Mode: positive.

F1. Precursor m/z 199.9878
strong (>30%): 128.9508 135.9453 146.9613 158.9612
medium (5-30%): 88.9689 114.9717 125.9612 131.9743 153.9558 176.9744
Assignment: Likely inorganic or metal-containing ion. It comes off at 480 s.

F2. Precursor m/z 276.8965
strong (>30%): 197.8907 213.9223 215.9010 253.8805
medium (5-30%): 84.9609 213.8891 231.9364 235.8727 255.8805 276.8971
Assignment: Likely inorganic or metal-containing ion. It comes off at 480 s.

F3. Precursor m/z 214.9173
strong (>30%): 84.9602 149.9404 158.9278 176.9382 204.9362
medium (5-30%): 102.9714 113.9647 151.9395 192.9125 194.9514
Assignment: Likely inorganic or metal-containing ion. It comes off at 480 s.

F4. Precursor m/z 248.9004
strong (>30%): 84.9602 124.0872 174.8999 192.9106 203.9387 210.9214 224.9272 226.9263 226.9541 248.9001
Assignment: Likely inorganic or metal-containing ion. It comes off at 481 s.

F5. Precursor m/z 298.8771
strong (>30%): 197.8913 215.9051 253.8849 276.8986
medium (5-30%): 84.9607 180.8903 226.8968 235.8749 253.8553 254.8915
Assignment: Likely inorganic or metal-containing ion. It comes off at 482 s.

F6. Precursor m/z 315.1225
strong (>30%): 149.0597 [C9H9O2+ (piece *CCOC(=O)c1ccccc1)]
medium (5-30%): 105.0338 [C7H5O+ benzoyl] 150.0629
weak (<5%): 268.9150
Assignment: Likely Diethylene glycol dibenzoate, O=C(OCCOCCOC(=O)c1ccccc1)c1ccccc1 (C18H18O5, [M+H]+). A better scan would help confirm this. It comes off at 482 s.
Ranked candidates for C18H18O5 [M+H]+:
  80% Diethylene glycol dibenzoate, O=C(OCCOCCOC(=O)c1ccccc1)c1ccccc1
  20% something else

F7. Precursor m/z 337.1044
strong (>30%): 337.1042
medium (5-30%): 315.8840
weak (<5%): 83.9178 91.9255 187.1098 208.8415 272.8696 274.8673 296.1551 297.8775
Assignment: Composition C18H18NaO5+; not identified further. This ion alone may not settle the call. It comes off at 482 s.

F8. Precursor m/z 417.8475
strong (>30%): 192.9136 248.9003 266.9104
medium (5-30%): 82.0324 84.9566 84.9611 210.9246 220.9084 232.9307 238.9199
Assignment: Likely inorganic or metal-containing ion. It comes off at 483 s.

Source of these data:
Listed for the study as a whole: Homo sapiens, environmental samples
MS platform: Orbitrap (Q-Exactive)
Preparation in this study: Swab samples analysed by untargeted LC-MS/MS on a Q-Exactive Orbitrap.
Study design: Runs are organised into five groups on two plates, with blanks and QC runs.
Material: swab
Repository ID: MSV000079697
